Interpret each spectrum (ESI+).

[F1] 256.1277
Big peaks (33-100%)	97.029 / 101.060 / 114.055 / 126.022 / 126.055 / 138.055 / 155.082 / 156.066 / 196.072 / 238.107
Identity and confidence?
Small ions: 156.066 C7H10NO3+, 155.082 C7H11N2O2+, 138.055 C7H8NO2+, 126.055 C6H8NO2+, 114.055 C5H8NO2+, 101.060 C5H9O2+, 97.029 C5H5O2+. RT 36 s.

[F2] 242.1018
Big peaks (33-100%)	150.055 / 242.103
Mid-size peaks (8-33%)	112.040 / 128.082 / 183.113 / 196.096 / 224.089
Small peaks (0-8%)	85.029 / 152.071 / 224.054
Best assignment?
C11H16NO5+; most likely C11H15NO5 as [M+H]+. No structure assigned. RT 37 s.

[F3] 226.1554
Big peaks (33-100%)	101.060 [C5H9O2+] / 126.055 [C6H8NO2+] / 208.097 / 209.129 [C11H17N2O2+] / 226.156 [precursor]
Mid-size peaks (8-33%)	84.081 [C5H10N+] / 108.045 [C6H6NO+] / 125.071 [C6H9N2O+]
Small peaks (0-8%)	96.045 [C5H6NO+] / 194.045
Which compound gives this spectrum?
Best ion formula, uncertain: C11H20N3O2+. RT 38 s.

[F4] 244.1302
Big peaks (33-100%)	244.130 [precursor]
Mid-size peaks (8-33%)	146.093 [C5H12N3O2+] / 226.120 [C10H16N3O3+]
Small peaks (0-8%)	84.081 [C5H10N+] / 86.060 [C4H8NO+] / 87.044 [C4H7O2+] / 98.060 [C5H8NO+] / 99.044 [C5H7O2+] / 116.071 [C5H10NO2+] / 196.109 [C9H14N3O2+]
What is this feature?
Best ion formula, uncertain: C10H18N3O4+. RT 39 s.

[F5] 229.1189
Big peaks (33-100%)	84.045 [C4H6NO+] / 118.087 [C5H12NO2+] / 183.077 [C8H11N2O3+] / 183.113 [C9H15N2O2+] / 211.107 [C10H15N2O3+] / 229.118 [precursor]
Mid-size peaks (8-33%)	82.066 [C5H8N+] / 124.076 [C7H10NO+] / 137.072 [C7H9N2O+] / 211.074
Annotation?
C10H17N2O4+; most likely C10H16N2O4 as [M+H]+. No structure assigned. RT 39 s.
Possible structures for C10H16N2O4 [M+H]+ (probability): Pyroglutamylvaline, CC(C)C(NC(=O)C1CCC(=O)N1)C(=O)O 0.10; something else 0.90

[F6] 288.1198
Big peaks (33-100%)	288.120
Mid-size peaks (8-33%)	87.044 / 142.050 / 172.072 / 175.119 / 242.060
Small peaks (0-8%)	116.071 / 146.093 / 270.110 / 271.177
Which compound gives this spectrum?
Precursor loses H2O to 270.110. Small ions: 172.072 C6H10N3O3+, 146.093 C5H12N3O2+, 142.050 C6H8NO3+, 116.071 C5H10NO2+, 87.044 C4H7O2+. RT 39 s.

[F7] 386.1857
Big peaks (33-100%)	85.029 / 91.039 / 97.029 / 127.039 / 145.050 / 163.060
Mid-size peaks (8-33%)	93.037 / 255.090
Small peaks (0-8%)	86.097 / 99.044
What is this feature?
Small ions: 163.060 C6H11O5+, 145.050 C6H9O4+, 127.039 C6H7O3+, 99.044 C5H7O2+, 97.029 C5H5O2+, 91.039 C3H7O3+, 86.097 C5H12N+, 85.029 C4H5O2+. Possible markers: 163.060 (hexose oxonium). RT 39 s.

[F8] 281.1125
Big peaks (33-100%)	120.081 [C8H10N+]
Mid-size peaks (8-33%)	281.113 [precursor]
Small peaks (0-8%)	84.081 [C5H10N+] / 140.040 / 170.050 / 176.072 / 204.039 / 210.075 / 213.124 / 246.085
Annotation?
[M+H]+ of C13H16N2O5; probably H-phe-asp-oh, NC(Cc1ccccc1)C(=O)NC(CC(=O)O)C(=O)O or a near isomer. RT 52 s.
Possible structures for C13H16N2O5 [M+H]+ (probability): H-phe-asp-oh, NC(Cc1ccccc1)C(=O)NC(CC(=O)O)C(=O)O 0.70; something else 0.30

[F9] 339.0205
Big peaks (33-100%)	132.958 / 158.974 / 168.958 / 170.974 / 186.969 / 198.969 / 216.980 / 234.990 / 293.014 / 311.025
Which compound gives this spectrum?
Likely inorganic or metal-containing ion. RT 53 s.

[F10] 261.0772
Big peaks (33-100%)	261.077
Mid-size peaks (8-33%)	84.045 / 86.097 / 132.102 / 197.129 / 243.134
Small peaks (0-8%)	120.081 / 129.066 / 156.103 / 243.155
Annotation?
Small ions: 120.081 C8H10N+, 84.045 C4H6NO+. Possible markers: 84.045 (glutamate or glutamine fragment). RT 60 s.

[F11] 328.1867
Big peaks (33-100%)	86.097 [C5H12N+] / 116.071 [C5H10NO2+] / 185.165 [C10H21N2O+] / 211.116 / 215.139 [C10H19N2O3+] / 328.188 [precursor]
Mid-size peaks (8-33%)	210.113 [C11H16NO3+] / 213.160 [C11H21N2O2+] / 229.155 [C11H21N2O3+] / 282.176
What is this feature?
C15H26N3O5+; most likely C15H25N3O5 as [M+H]+. No structure assigned. This scan alone may not settle the call. RT 124 s.

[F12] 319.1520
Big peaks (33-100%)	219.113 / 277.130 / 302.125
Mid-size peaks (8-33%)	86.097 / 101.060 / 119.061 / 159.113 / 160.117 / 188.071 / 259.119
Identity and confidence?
Formula candidates: C14H19N6O3+ 0.88. Top candidate: [M+H]+ of C14H18N6O3. If C14H19N6O3+: fragment formulas: 302.125 C14H16N5O3+, 277.130 C13H17N4O3+, 259.119 C13H15N4O2+, 219.113 C12H15N2O2+, 188.071 C11H10NO2+, 159.113 C7H15N2O2+, 119.061 C7H7N2+, 101.060 C5H9O2+, 86.097 C5H12N+. Precursor loses NH3 to 302.125. RT 126 s.

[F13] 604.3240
Big peaks (33-100%)	150.091 [C9H12NO+] / 206.118 [C12H16NO2+] / 520.281 [C30H38N3O5+] / 604.328 [precursor]
Mid-size peaks (8-33%)	84.081 [C5H10N+] / 86.097 [C5H12N+] / 101.071 [C4H9N2O+] / 180.102 [C10H14NO2+] / 454.270 [C26H36N3O4+] / 550.292 [C31H40N3O6+]
What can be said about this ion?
Best ion formula, uncertain: C31H46N3O9+. RT 130 s.
Possible structures for C31H45N3O9 [M+H]+ (probability): O=C(CCc1ccc(O)cc1)NCCCN(CCCCNCC(=O)C(O)C(O)C(O)CO)C(=O)CCc1ccc(O)cc1 (in silico) 0.14; something else 0.86

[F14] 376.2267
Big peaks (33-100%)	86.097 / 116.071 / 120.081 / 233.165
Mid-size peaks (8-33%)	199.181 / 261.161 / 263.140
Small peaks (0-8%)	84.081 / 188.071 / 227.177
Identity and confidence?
Formula candidates: C17H34N3O4S+ 0.49. Small ions: 120.081 C8H10N+, 116.071 C5H10NO2+, 86.097 C5H12N+, 84.081 C5H10N+. Possible markers: 120.081 (phenylalanine immonium), 86.097 (leucine or isoleucine immonium). RT 133 s.

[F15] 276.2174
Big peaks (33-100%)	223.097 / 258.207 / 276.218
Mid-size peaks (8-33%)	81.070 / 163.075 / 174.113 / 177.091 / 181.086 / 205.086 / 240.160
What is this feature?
Composition C14H30NO4+; not identified further. This scan alone may not settle the call. RT 134 s.

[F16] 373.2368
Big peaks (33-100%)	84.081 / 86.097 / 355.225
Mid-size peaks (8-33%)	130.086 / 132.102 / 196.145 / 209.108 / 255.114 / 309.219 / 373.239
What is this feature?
Small ions: 132.102 C6H14NO2+, 130.086 C6H12NO2+, 86.097 C5H12N+, 84.081 C5H10N+. Possible markers: 86.097 (leucine or isoleucine immonium), 84.081 (lysine or pipecolate immonium). RT 135 s.

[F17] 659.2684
Big peaks (33-100%)	615.280 [C32H40N4NaO7+]
Mid-size peaks (8-33%)	86.097 [C5H12N+] / 163.061 [C6H11O5+] / 329.148 [C16H22N2NaO4+] / 335.138 [C18H20N2NaO3+] / 474.200 [C25H29N3NaO5+]
Small peaks (0-8%)	243.134 [C11H19N2O4+] / 300.193 [C14H26N3O4+] / 416.190 [C17H31NNaO9+] / 475.209
Annotation?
Best ion formula, uncertain: C33H40N4NaO9+. This scan alone may not settle the call. RT 142 s.

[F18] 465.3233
Big peaks (33-100%)	465.323 [precursor]
Mid-size peaks (8-33%)	81.070 [C6H9+] / 99.081 [C6H11O+] / 107.085 [C8H11+] / 125.096 [C8H13O+] / 209.117 [C12H17O3+] / 267.175 / 285.185 / 303.196 [C19H27O3+] / 411.290 [C27H39O3+]
Best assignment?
Tentatively Ecdysone, CC(C(O)CCC(C)(C)O)C1CCC2(O)C3=CC(=O)C4CC(O)C(O)CC4(C)C3CCC12C or a related isomer (C27H44O6, [M+H]+). RT 150 s.
Possible structures for C27H44O6 [M+H]+ (probability): CC(C)(O)CCC(O)C(C)(O)C1CCC2C3=CC(=O)C4CC(O)C(O)CC4(C)C3CCC21C 0.14; Ecdysone, CC(C(O)CCC(C)(C)O)C1CCC2(O)C3=CC(=O)C4CC(O)C(O)CC4(C)C3CCC12C 0.05; 2-Deoxy-20-hydroxyecdysone, CC(C)(O)CCC(O)C(C)(O)C1CCC2(O)C3=CC(=O)C4CC(O)CCC4(C)C3CCC12C 0.03; something else 0.78

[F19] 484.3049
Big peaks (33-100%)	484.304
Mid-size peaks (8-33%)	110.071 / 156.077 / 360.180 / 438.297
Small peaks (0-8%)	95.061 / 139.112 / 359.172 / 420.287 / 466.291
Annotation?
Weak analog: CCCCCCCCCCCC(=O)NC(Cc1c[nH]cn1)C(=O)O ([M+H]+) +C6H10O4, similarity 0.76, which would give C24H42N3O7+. Precursor loses CH2O2 + H2O to 420.287. Small ions: 156.077 C6H10N3O2+, 139.112 C9H15O+, 110.071 C5H8N3+, 95.061 C5H7N2+. Possible markers: 110.071 (histidine immonium). RT 151 s.

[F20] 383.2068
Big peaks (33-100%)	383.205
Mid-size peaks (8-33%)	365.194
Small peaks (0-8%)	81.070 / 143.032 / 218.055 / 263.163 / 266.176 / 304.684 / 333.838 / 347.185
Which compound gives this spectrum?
Precursor loses 2 H2O to 347.185. Small ions: 81.070 C6H9+. RT 162 s.

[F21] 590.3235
Big peaks (33-100%)	206.118 [C12H16NO2+] / 277.192 [C16H25N2O2+] / 424.260 [C25H34N3O3+]
Mid-size peaks (8-33%)	107.049 [C7H7O+] / 220.134 [C13H18NO2+] / 425.243 [C25H33N2O4+] / 442.271 [C25H36N3O4+] / 590.324 [precursor]
Small peaks (0-8%)	149.060 [C9H9O2+] / 205.134 [C12H17N2O+]
Annotation?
C34H44N3O6+; most likely C34H43N3O6 as [M+H]+. No structure assigned. This scan alone may not settle the call. RT 184 s.
Possible structures for C34H43N3O6 [M+H]+ (probability): O=C(CCc1ccc(O)cc1)NCCCCN(CCCNC(=O)CCc1ccc(O)cc1)C(=O)CCc1ccc(O)cc1 (in silico) 0.16; something else 0.84

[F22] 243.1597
Big peaks (33-100%)	147.117 [C11H15+] / 165.128 [C11H17O+] / 229.144 [C12H21O4+]
Mid-size peaks (8-33%)	81.070 [C6H9+] / 119.086 [C9H11+] / 123.117 [C9H15+] / 157.102 [C12H13+] / 175.112 [C12H15O+] / 193.123 [C12H17O2+] / 211.133 [C12H19O3+]
Annotation?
Tentatively the lipid FA 12:2;O2 methyl ester (C13H22O4, [M+H]+). RT 201 s.

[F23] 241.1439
Big peaks (33-100%)	111.044 [C6H7O2+] / 135.117 [C10H15+] / 153.128 [C10H17O+] / 163.112 [C11H15O+] / 181.123 [C11H17O2+] / 191.107 [C12H15O2+] / 227.128 [C12H19O4+]
Mid-size peaks (8-33%)	83.049 [C5H7O+] / 145.102 [C11H13+] / 209.118 [C12H17O3+]
Identity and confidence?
C13H21O4+; most likely C13H20O4 as [M+H]+. No structure assigned. RT 222 s.
Possible structures for C13H20O4 [M+H]+ (probability): methyl 7-(3-hydroxy-5-oxocyclopenten-1-yl)heptanoate, COC(=O)CCCCCCC1=CC(O)CC1=O 0.09; methyl 7-(2,5-dioxocyclopentyl)heptanoate, COC(=O)CCCCCCC1C(=O)CCC1=O 0.09; methyl 7-(2-methyl-5-oxo-2H-furan-4-yl)heptanoate, COC(=O)CCCCCCC1=CC(C)OC1=O 0.04; methyl 7-(4-hydroxy-5-oxocyclopenten-1-yl)heptanoate, COC(=O)CCCCCCC1=CCC(O)C1=O 0.04; something else 0.74

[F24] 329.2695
Big peaks (33-100%)	81.070 [C6H9+] / 95.086 [C7H11+] / 109.101 [C8H13+] / 123.117 [C9H15+] / 261.221 [C18H29O+] / 279.232 [C18H31O2+]
Mid-size peaks (8-33%)	121.101 [C9H13+] / 135.117 [C10H15+] / 147.117 [C11H15+] / 161.133 [C12H17+]
Identity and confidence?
Tentatively the lipid FA 18:1;O2 methyl ester (C19H36O4, [M+H]+). RT 363 s.

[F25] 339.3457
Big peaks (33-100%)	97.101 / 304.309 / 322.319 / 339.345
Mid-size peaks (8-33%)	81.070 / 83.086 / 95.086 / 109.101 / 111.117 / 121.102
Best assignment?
Composition C22H44NO+; not identified further. The selected precursor is its M+1 isotope peak. RT 426 s.

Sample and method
Organism or sample type: Mus musculus
Instrument: Q Exactive
Study design: Fecal metabolomics of mice on normal chow or high-fat diet, given a bile salt hydrolase (BSH) treatment, an inactive BSH control, or a vehicle. The design tests how BSH activity and diet change the fecal metabolome.
Preparation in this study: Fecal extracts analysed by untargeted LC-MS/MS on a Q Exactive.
Material: feces
Medium: normal chow diet
Treatment: vehicle
Project: BSH diet mouse fecal QE
Keywords: bile, bile salt hydrolase, diet, fecal
MassIVE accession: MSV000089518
